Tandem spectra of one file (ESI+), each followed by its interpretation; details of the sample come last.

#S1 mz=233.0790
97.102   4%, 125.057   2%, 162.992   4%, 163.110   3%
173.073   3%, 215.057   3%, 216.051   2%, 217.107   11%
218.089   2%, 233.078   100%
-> Best ion formula, uncertain: C11H14NaO4+. Another ion of the same compound would help confirm this. Retention time: 4.0 min.

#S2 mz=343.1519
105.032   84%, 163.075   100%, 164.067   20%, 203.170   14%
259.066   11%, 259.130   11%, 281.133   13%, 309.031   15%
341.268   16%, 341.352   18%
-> Tentatively Di(propylene glycol) dibenzoate, CC(COCC(C)OC(=O)c1ccccc1)OC(=O)c1ccccc1 or a related isomer (C20H22O5, [M+H]+). Retention time: 3.4 min.
Possible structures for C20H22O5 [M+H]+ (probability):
  Di(propylene glycol) dibenzoate, CC(COCC(C)OC(=O)c1ccccc1)OC(=O)c1ccccc1, p=43%
  2-(2-benzoyloxypropoxy)propyl benzoate, CC(COC(=O)c1ccccc1)OCC(C)OC(=O)c1ccccc1, p=9%
  3-(3-benzoyloxypropoxy)propyl benzoate, O=C(OCCCOCCCOC(=O)c1ccccc1)c1ccccc1, p=4%
  not listed, p=44%
Peaks:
  163.075: C10H11O2+ (loss of C10H12O3)
  105.032: C7H5O+

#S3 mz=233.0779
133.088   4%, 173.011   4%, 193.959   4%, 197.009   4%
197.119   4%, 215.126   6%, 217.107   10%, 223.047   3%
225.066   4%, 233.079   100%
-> Best ion formula, uncertain: C11H14NaO4+. Another ion of the same compound would help confirm this. Retention time: 3.9 min.

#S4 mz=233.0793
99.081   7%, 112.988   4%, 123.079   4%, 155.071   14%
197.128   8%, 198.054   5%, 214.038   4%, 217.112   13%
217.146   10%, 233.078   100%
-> Best ion formula, uncertain: C11H14NaO4+. Another ion of the same compound would help confirm this. Retention time: 3.8 min.

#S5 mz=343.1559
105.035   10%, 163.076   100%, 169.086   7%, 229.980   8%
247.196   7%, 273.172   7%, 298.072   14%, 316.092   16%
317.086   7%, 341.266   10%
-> Tentatively Di(propylene glycol) dibenzoate, CC(COCC(C)OC(=O)c1ccccc1)OC(=O)c1ccccc1 or a related isomer (C20H22O5, [M+H]+). Retention time: 3.8 min.
Possible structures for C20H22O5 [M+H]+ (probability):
  Di(propylene glycol) dibenzoate, CC(COCC(C)OC(=O)c1ccccc1)OC(=O)c1ccccc1, p=43%
  not listed, p=57%
Peaks:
  169.086: C9H13O3+ (loss of C11H10O2)
  163.076: C10H11O2+ (loss of C10H12O3)

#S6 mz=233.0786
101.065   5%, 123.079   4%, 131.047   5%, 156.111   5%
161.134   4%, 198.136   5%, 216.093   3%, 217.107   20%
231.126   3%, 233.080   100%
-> Best ion formula, uncertain: C11H14NaO4+. A better scan would help confirm this. Retention time: 3.4 min.

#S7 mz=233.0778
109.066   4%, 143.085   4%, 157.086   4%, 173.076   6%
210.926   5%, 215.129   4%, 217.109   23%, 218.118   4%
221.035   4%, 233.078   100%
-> Best ion formula, uncertain: C11H14NaO4+. Another ion of the same compound would help confirm this. Retention time: 3.8 min.

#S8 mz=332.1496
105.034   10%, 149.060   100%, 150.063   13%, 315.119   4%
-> Best ion formula, uncertain: C18H22NO5+. A better scan would help confirm this. Retention time: 3.9 min.
Peaks:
  149.060: C9H9O2+ (loss of C9H13NO3)
  105.034: C7H5O+

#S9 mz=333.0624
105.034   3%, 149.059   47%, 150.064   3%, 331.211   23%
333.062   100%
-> [M+Na]+ of C12H14N4O4S, probably Sulfadimethoxine, COc1cc(NS(=O)(=O)c2ccc(N)cc2)nc(OC)n1. Likely class: Benzene and substituted derivatives. Another ion of the same compound would help confirm this. Retention time: 3.5 min.
Peaks:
  333.062: C12H14N4NaO4S+ precursor
  149.059: C9H9O2+ (loss of C3H5N4NaO2S)
  105.034: C7H5O+

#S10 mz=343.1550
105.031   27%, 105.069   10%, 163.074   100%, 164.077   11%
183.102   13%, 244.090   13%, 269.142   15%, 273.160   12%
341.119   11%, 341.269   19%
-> [M+H]+ of C20H22O5; probably Di(propylene glycol) dibenzoate, CC(COCC(C)OC(=O)c1ccccc1)OC(=O)c1ccccc1 or a near isomer. Likely class: Benzene and substituted derivatives. Retention time: 3.9 min.
Possible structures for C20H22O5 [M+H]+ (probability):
  Di(propylene glycol) dibenzoate, CC(COCC(C)OC(=O)c1ccccc1)OC(=O)c1ccccc1, p=43%
  2-(2-benzoyloxypropoxy)propyl benzoate, CC(COC(=O)c1ccccc1)OCC(C)OC(=O)c1ccccc1, p=6%
  3-(3-benzoyloxypropoxy)propyl benzoate, O=C(OCCCOCCCOC(=O)c1ccccc1)c1ccccc1, p=4%
  not listed, p=47%
Peaks:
  244.090: C18H12O+•
  183.102: C10H15O3+ (loss of C10H8O2)
  163.074: C10H11O2+ (loss of C10H12O3)
  105.069: C8H9+

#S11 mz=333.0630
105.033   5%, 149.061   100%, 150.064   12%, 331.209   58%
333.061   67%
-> [M+Na]+ of C12H14N4O4S; probably Sulfadimethoxine, COc1cc(NS(=O)(=O)c2ccc(N)cc2)nc(OC)n1 or a near isomer. Another ion of the same compound would help confirm this. Retention time: 3.6 min.
Peaks:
  333.061: C12H14N4NaO4S+ precursor
  149.061: C9H9O2+ (loss of C3H5N4NaO2S)
  105.033: C7H5O+

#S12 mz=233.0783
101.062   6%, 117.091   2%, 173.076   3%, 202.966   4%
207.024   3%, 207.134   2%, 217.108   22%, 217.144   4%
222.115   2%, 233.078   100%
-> Best ion formula, uncertain: C11H14NaO4+. Another ion of the same compound would help confirm this. Retention time: 3.9 min.

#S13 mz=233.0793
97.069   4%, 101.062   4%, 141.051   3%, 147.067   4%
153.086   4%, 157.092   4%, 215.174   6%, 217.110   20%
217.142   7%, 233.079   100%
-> Best ion formula, uncertain: C11H14NaO4+. Another ion of the same compound would help confirm this. Retention time: 3.8 min.

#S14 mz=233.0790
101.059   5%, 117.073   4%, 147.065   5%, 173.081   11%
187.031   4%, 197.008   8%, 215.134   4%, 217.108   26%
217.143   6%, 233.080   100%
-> Best ion formula, uncertain: C11H14NaO4+. A better scan would help confirm this. Retention time: 3.4 min.

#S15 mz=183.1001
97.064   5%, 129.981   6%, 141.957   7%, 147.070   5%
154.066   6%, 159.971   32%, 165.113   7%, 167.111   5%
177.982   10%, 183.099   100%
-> Formula: undetermined. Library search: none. Retention time: 3.4 min.

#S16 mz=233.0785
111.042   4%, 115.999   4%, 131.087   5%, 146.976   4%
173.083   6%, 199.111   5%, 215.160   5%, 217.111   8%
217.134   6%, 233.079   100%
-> Best ion formula, uncertain: C11H14NaO4+. Another ion of the same compound would help confirm this. Retention time: 4.0 min.

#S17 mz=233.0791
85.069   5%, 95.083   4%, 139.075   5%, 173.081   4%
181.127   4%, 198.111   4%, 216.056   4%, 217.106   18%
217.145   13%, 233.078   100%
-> Best ion formula, uncertain: C11H14NaO4+. A better scan would help confirm this. Retention time: 3.4 min.

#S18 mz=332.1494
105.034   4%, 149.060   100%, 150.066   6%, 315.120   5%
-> C18H22NO5+; most likely C18H18O5 as [M+NH4]+. No structure assigned. A better scan would help confirm this. Retention time: 3.2 min.
Possible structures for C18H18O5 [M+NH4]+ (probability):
  Diethylene glycol dibenzoate, O=C(OCCOCCOC(=O)c1ccccc1)c1ccccc1, p=32%
  not listed, p=68%
Peaks:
  149.060: C9H9O2+ (loss of C9H13NO3)
  105.034: C7H5O+

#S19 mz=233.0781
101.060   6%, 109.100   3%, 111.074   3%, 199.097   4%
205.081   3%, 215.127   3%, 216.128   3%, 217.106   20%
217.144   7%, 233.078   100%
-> Best ion formula, uncertain: C11H14NaO4+. A better scan would help confirm this. Retention time: 3.2 min.

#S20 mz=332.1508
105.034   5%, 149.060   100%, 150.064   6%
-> Best ion formula, uncertain: C18H22NO5+. A better scan would help confirm this. Retention time: 3.3 min.
Possible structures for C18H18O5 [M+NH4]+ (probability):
  Diethylene glycol dibenzoate, O=C(OCCOCCOC(=O)c1ccccc1)c1ccccc1, p=29%
  not listed, p=71%
Peaks:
  149.060: C9H9O2+ (loss of C9H13NO3)
  105.034: C7H5O+

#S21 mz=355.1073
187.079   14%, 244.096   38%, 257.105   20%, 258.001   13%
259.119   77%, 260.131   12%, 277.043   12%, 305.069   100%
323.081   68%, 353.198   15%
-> Precursor loses CH4O to 323.081. Formula candidates: C14H19N4O5S+, score 0.11. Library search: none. Retention time: 4.0 min.

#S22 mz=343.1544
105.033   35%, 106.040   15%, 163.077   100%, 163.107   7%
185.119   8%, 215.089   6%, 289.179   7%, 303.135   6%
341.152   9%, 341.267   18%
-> Ion formula C20H23O5+; adduct and structure open. Some main peaks are unassigned, so the spectrum may be mixed. Retention time: 3.6 min.

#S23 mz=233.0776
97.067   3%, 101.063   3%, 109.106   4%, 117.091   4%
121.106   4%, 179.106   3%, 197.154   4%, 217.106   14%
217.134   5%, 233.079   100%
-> Best ion formula, uncertain: C11H14NaO4+. Another ion of the same compound would help confirm this. Retention time: 3.8 min.

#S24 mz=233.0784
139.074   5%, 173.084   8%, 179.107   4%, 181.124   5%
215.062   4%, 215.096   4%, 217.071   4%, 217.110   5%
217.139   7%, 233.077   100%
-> Best ion formula, uncertain: C11H14NaO4+. Another ion of the same compound would help confirm this. Retention time: 3.9 min.

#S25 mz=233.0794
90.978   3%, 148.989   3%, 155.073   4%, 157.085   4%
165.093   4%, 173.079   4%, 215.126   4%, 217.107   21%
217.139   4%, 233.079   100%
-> Best ion formula, uncertain: C11H14NaO4+. Another ion of the same compound would help confirm this. Retention time: 3.7 min.

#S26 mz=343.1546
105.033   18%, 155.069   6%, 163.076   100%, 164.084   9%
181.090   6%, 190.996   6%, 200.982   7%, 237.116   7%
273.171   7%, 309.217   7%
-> Tentatively Di(propylene glycol) dibenzoate, CC(COCC(C)OC(=O)c1ccccc1)OC(=O)c1ccccc1 (C20H22O5, [M+H]+). Retention time: 3.4 min.
Possible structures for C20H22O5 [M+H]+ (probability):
  Di(propylene glycol) dibenzoate, CC(COCC(C)OC(=O)c1ccccc1)OC(=O)c1ccccc1, p=52%
  2-(2-benzoyloxypropoxy)propyl benzoate, CC(COC(=O)c1ccccc1)OCC(C)OC(=O)c1ccccc1, p=8%
  3-(3-benzoyloxypropoxy)propyl benzoate, O=C(OCCCOCCCOC(=O)c1ccccc1)c1ccccc1, p=6%
  not listed, p=34%
Peaks:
  163.076: C10H11O2+ (loss of C10H12O3)
  105.033: C7H5O+

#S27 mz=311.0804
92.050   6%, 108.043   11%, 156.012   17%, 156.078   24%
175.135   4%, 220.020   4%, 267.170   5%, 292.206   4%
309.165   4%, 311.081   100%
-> Tentatively Sulfadimethoxine, COc1cc(NS(=O)(=O)c2ccc(N)cc2)nc(OC)n1 (C12H14N4O4S, [M+H]+). Likely class: Benzene and substituted derivatives. Retention time: 3.7 min.
Possible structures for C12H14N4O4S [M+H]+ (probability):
  Sulfadimethoxine, COc1cc(NS(=O)(=O)c2ccc(N)cc2)nc(OC)n1, p=58%
  Sulfadoxine, COc1ncnc(NS(=O)(=O)c2ccc(N)cc2)c1OC, p=23%
  sulphamoprine, COc1cc(OC)nc(NS(=O)(=O)c2ccc(N)cc2)n1, p=4%
  COc1cc(NS(=O)(=O)c2ccc(N)cc2)nc(CO)n1 (in silico), p=3%
  not listed, p=12%
Peaks:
  311.081: C12H15N4O4S+ precursor
  156.012: C6H6NO2S+ (loss of C6H9N3O2)
  108.043: C6H6NO+
  92.050: C6H6N+

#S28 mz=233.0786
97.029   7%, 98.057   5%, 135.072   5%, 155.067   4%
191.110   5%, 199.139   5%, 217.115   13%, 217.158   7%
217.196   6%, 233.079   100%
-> Best ion formula, uncertain: C11H14NaO4+. A better scan would help confirm this. Retention time: 3.5 min.

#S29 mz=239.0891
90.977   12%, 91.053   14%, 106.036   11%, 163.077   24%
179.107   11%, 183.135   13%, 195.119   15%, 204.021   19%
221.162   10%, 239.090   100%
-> Best ion formula, uncertain: C10H16NaO5+. Another ion of the same compound would help confirm this. Retention time: 3.9 min.

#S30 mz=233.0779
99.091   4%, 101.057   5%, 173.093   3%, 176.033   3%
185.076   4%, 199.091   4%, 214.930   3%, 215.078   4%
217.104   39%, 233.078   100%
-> Best ion formula, uncertain: C11H14NaO4+. Another ion of the same compound would help confirm this. Retention time: 3.8 min.

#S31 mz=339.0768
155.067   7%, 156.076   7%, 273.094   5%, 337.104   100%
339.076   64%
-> C13H15N4O5S+; most likely C13H14N4O5S as [M+H]+. No structure assigned. Some main peaks are unassigned, so the spectrum may be mixed. Retention time: 3.5 min.

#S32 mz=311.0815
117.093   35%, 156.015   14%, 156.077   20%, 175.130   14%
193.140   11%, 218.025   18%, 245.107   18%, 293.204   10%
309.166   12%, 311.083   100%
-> Best ion formula, uncertain: C12H15N4O4S+. Retention time: 3.8 min.

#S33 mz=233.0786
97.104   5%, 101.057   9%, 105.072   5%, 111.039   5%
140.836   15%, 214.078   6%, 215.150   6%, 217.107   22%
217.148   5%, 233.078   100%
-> Best ion formula, uncertain: C11H14NaO4+. Another ion of the same compound would help confirm this. Retention time: 3.8 min.

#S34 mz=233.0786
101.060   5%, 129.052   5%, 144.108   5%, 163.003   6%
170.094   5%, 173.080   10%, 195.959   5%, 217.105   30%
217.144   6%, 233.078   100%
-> Best ion formula, uncertain: C11H14NaO4+. Another ion of the same compound would help confirm this. Retention time: 3.9 min.

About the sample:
Mass spectrometer: maXis
Preparation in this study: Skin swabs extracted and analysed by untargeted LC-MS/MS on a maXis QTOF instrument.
Run type: pooled QC
Project: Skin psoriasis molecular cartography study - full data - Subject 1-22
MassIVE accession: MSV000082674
